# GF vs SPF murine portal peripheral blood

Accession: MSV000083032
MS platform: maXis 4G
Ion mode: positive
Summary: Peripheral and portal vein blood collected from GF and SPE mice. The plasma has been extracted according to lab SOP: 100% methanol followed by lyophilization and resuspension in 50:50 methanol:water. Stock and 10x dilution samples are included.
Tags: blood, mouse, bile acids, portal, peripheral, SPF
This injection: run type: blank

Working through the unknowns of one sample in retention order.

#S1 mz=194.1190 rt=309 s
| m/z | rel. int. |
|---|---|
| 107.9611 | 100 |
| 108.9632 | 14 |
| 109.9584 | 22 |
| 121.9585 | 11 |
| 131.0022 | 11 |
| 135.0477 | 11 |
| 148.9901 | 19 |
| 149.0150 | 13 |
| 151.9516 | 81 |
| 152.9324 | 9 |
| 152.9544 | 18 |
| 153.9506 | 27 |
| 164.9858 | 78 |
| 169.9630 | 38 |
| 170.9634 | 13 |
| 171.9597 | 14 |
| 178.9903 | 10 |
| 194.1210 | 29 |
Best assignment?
Reads as inorganic or metal-containing ion. Estimated probability 0.80.

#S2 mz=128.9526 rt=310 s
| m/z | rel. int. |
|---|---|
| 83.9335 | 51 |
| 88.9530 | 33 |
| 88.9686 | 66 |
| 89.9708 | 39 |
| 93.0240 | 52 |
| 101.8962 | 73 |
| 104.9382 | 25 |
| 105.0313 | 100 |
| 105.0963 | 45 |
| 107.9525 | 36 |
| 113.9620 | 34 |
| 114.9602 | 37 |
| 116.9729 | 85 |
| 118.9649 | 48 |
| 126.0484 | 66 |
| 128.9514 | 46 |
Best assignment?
Reads as inorganic or metal-containing ion. Estimated probability 0.65.

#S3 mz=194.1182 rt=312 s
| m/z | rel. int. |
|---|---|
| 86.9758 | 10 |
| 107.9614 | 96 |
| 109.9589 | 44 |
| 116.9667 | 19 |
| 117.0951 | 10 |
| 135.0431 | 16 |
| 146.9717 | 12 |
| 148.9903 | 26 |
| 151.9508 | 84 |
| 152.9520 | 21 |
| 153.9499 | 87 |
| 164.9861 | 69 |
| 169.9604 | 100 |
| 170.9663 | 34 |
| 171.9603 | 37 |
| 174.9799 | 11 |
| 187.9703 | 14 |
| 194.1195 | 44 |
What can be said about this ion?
Best ion formula, uncertain: C11H16NO2+. A better scan would help confirm this. Some main peaks are unassigned, so the spectrum may be mixed.

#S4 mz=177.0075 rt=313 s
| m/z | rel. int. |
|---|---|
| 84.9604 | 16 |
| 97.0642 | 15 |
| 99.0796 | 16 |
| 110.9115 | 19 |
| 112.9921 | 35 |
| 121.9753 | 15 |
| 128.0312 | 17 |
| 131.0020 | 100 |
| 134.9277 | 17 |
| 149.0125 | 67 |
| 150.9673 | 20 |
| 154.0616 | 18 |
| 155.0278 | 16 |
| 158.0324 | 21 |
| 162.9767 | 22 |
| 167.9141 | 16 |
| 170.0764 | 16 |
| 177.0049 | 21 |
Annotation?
Mass differences fit CO to 149.0125, CH2O2 to 131.0020, CH2O2 + H2O to 112.9921. Formula: undetermined. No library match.

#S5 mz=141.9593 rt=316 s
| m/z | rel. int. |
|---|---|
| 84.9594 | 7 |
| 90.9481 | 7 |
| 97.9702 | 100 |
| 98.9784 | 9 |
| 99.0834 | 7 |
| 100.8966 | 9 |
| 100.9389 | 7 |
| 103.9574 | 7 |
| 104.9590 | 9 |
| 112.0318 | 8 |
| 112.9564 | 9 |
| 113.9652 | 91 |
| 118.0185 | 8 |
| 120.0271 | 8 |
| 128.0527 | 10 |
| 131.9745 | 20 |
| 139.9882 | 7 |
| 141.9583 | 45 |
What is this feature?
Reads as inorganic or metal-containing ion. Estimated probability 0.80.

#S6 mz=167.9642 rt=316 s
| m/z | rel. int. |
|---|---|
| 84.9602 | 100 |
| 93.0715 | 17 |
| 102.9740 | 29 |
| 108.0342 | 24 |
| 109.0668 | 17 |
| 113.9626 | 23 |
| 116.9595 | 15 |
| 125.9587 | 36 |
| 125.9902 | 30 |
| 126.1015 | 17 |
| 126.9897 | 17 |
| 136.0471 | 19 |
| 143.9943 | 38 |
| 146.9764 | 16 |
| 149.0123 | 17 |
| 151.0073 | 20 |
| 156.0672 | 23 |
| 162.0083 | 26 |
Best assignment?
Formula: undetermined. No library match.

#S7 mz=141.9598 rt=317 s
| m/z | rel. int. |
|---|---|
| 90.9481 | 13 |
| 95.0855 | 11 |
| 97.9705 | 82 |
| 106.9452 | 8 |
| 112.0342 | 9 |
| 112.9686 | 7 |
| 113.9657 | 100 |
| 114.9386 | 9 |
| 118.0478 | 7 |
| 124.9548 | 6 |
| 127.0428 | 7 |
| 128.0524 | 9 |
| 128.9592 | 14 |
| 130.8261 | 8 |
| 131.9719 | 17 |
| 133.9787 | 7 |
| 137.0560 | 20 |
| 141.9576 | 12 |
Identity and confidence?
Reads as inorganic or metal-containing ion. Estimated probability 0.65.

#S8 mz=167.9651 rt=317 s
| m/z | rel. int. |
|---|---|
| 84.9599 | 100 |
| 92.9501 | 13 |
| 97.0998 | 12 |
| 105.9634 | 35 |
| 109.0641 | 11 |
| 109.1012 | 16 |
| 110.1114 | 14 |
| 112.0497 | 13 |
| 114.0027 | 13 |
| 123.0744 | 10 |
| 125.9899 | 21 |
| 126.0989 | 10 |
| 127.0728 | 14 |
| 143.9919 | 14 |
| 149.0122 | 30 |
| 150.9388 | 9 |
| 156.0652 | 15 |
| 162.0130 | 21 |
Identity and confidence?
Formula: undetermined. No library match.

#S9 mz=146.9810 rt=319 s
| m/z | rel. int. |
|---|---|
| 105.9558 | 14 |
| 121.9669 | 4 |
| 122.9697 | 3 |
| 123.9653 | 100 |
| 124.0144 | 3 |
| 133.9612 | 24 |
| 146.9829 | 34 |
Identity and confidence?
Reads as inorganic or metal-containing ion. Estimated probability 0.80.

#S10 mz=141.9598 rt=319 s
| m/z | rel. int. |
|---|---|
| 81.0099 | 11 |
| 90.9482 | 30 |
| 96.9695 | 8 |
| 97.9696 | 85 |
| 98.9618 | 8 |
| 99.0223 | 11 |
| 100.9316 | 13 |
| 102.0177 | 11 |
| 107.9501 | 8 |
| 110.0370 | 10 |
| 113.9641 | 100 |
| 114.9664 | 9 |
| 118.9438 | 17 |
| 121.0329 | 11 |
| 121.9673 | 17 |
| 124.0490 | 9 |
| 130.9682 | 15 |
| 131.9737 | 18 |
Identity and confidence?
Reads as inorganic or metal-containing ion. Estimated probability 0.80.

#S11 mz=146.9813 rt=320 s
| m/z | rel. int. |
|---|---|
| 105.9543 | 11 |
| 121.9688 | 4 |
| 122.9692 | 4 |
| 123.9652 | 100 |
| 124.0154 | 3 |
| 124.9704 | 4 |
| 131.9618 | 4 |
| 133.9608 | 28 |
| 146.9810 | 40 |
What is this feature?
Reads as inorganic or metal-containing ion. Estimated probability 0.80.

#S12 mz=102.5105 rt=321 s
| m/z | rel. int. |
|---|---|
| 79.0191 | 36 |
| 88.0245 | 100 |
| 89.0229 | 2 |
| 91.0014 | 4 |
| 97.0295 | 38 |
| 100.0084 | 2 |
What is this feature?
Formula: undetermined. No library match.

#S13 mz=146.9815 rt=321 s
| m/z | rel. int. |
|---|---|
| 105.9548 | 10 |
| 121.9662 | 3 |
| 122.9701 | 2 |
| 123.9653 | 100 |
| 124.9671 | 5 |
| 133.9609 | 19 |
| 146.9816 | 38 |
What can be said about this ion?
Reads as inorganic or metal-containing ion. Estimated probability 0.80.

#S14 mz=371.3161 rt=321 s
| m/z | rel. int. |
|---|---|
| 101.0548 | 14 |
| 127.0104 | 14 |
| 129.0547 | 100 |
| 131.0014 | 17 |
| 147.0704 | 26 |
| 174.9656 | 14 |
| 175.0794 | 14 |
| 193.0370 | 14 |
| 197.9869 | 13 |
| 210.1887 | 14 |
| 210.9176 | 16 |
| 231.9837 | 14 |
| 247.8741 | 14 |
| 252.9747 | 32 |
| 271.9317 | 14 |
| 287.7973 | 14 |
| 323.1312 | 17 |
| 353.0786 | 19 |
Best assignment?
Best ion formula, uncertain: C22H43O4+. Some main peaks are unassigned, so the spectrum may be mixed.

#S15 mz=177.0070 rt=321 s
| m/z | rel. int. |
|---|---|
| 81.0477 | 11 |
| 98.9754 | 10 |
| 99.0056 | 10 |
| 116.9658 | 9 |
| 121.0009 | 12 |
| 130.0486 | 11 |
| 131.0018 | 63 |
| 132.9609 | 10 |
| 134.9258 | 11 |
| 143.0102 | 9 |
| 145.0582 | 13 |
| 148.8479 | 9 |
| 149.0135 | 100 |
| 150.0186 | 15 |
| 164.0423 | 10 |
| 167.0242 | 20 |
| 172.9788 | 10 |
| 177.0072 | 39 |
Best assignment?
Mass differences fit CO to 149.0135, CH2O2 to 131.0018. Formula: undetermined. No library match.

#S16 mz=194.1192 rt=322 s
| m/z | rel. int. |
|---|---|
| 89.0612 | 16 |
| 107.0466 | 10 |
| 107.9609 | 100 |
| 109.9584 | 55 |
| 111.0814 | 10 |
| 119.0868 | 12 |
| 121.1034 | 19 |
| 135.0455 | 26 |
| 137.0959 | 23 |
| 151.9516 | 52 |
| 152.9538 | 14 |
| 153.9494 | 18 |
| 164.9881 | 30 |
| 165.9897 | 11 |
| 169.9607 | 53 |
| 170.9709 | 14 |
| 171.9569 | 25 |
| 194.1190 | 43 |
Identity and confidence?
Reads as inorganic or metal-containing ion. Estimated probability 0.80.

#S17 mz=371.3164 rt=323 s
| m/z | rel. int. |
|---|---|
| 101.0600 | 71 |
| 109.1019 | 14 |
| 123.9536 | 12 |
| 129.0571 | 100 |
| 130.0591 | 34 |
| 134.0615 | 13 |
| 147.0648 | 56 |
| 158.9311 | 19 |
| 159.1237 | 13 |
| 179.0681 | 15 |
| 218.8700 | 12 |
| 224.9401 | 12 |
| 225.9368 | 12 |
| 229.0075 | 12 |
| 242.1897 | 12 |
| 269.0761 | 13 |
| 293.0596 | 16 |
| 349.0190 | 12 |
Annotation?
Best ion formula, uncertain: C22H43O4+. Some main peaks are unassigned, so the spectrum may be mixed.

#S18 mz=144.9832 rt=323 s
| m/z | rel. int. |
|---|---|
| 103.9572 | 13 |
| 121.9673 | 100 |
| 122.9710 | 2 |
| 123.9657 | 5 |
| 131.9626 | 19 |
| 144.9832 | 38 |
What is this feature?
Likely chromium adduct ion: CrC2H7NO3+. A better scan would help confirm this. Estimated probability 0.81.

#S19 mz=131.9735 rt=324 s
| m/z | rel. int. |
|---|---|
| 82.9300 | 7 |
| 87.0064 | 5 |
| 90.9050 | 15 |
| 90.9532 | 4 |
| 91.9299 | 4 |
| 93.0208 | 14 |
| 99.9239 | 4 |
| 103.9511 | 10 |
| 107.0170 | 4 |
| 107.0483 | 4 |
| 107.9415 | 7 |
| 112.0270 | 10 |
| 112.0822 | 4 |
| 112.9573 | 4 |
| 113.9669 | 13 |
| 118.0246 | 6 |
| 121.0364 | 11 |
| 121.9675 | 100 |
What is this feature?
Reads as inorganic or metal-containing ion. A better scan would help confirm this. Estimated probability 0.78.

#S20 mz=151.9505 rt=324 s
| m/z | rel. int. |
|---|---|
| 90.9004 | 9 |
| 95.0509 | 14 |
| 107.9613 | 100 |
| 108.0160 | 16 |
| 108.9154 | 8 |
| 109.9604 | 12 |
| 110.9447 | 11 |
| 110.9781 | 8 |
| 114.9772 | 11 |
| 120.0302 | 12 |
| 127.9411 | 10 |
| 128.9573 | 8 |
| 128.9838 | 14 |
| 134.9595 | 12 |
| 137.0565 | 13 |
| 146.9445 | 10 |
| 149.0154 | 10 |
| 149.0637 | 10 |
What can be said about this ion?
Reads as inorganic or metal-containing ion. Estimated probability 0.65.

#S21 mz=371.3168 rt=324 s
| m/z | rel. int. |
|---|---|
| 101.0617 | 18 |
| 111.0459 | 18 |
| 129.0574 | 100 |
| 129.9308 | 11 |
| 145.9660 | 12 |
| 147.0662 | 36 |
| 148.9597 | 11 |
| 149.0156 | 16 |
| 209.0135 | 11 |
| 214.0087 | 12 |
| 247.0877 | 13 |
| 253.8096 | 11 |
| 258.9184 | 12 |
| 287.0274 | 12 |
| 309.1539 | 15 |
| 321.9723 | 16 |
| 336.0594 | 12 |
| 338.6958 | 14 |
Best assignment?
Ion formula C22H43O4+; adduct and structure open. A better scan would help confirm this. Some main peaks are unassigned, so the spectrum may be mixed.

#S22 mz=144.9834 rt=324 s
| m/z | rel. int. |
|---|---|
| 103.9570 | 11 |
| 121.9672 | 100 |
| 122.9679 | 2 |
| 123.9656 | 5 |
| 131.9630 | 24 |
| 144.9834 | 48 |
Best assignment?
Likely chromium adduct ion: CrC2H7NO3+. A better scan would help confirm this. Estimated probability 0.77.

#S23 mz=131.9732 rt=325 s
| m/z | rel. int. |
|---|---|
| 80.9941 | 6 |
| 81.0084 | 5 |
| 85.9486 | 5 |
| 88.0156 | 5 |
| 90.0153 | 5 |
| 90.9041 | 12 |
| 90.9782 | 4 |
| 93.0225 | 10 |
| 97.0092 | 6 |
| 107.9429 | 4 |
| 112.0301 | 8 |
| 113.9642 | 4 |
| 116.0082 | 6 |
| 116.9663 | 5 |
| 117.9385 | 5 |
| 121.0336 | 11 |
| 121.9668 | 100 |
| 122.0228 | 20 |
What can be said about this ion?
Reads as inorganic or metal-containing ion. A better scan would help confirm this. Estimated probability 0.78.

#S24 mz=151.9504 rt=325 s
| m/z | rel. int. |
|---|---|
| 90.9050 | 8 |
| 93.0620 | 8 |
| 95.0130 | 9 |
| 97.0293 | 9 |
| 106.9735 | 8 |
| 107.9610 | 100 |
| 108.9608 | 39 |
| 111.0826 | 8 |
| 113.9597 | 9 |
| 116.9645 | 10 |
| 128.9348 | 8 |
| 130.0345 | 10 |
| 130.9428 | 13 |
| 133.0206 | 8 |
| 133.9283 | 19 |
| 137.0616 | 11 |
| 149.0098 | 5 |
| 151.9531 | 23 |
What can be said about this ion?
Reads as inorganic or metal-containing ion. Estimated probability 0.65.

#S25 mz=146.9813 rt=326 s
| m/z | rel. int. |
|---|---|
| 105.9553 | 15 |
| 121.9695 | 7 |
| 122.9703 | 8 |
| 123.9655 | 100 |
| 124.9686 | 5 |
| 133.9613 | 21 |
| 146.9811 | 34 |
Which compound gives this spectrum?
Reads as inorganic or metal-containing ion. Estimated probability 0.80.
